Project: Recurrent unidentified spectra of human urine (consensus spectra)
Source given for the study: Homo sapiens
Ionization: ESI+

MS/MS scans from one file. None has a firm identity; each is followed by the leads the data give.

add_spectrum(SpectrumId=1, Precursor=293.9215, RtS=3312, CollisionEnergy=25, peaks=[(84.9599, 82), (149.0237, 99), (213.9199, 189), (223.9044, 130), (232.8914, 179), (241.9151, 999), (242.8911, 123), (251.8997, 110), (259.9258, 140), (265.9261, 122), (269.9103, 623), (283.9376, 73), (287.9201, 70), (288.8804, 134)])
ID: Likely inorganic or metal-containing ion.

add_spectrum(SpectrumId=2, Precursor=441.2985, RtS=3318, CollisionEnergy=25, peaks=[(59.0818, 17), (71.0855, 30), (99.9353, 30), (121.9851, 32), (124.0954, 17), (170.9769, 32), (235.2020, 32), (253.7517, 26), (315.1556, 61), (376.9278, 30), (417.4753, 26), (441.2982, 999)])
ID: Ion formula probably C26H42NaO4+.

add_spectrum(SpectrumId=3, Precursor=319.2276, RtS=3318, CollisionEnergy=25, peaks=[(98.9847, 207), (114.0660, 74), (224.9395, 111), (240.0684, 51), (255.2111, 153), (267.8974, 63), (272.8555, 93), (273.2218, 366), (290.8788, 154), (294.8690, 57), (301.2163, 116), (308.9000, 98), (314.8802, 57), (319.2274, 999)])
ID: Likely formula C20H30O3 ([M+H]+, ion C20H31O3+).

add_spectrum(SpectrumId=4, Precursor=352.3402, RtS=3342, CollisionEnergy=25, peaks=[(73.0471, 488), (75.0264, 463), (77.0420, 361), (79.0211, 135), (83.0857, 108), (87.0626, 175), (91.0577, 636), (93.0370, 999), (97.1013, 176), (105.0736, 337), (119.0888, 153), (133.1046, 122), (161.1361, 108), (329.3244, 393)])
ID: By mass alone: 97.1013 C7H13+, 83.0857 C6H11+. No confident formula. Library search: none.

add_spectrum(SpectrumId=5, Precursor=282.2224, RtS=3348, CollisionEnergy=25, peaks=[(134.0968, 7, "C9H12N+"), (211.1362, 9, "C15H17N+•"), (282.2224, 999, "C20H28N+ precursor")])
ID: Composition C20H28N+; not identified further.

add_spectrum(SpectrumId=6, Precursor=264.1966, RtS=3366, CollisionEnergy=25, peaks=[(58.0654, 999, "C3H8N+"), (84.9601, 189), (102.9705, 49), (117.9586, 47), (170.9969, 41), (208.8838, 134), (210.0443, 38), (210.8986, 36), (236.8780, 56), (236.9907, 37), (238.8929, 59), (239.8927, 32), (240.8784, 46), (264.1964, 62, "C16H26NO2+ precursor")])
ID: Ion formula probably C16H26NO2+. This spectrum alone may not be enough to confirm it.
Candidates for C16H25NO2 [M+H]+, with the chance of each: Tramadol, COc1cccc(C2(O)CCCCC2CN(C)C)c1: 20%; Desvenlafaxine, CN(C)CC(c1ccc(O)cc1)C1(O)CCCCC1: 5%; not listed: 75%

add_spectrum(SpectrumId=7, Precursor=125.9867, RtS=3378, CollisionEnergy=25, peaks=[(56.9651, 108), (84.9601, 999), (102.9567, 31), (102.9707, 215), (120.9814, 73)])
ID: Likely calcium adduct ion: CaC3H4NO2+.

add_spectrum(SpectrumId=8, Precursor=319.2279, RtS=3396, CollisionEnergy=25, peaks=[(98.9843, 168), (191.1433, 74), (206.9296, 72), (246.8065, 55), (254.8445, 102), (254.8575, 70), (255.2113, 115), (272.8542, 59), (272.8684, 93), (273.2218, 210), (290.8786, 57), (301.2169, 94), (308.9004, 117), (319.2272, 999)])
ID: Ion formula probably C20H31O3+.

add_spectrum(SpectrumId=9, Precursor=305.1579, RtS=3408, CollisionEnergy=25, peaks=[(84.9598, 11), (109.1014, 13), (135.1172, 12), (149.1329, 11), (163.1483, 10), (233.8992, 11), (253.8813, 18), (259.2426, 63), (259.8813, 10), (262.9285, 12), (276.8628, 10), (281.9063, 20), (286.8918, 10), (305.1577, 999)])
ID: By mass alone: 163.1483 C12H19+, 149.1329 C11H17+, 135.1172 C10H15+, 109.1014 C8H13+. No confident formula. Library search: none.
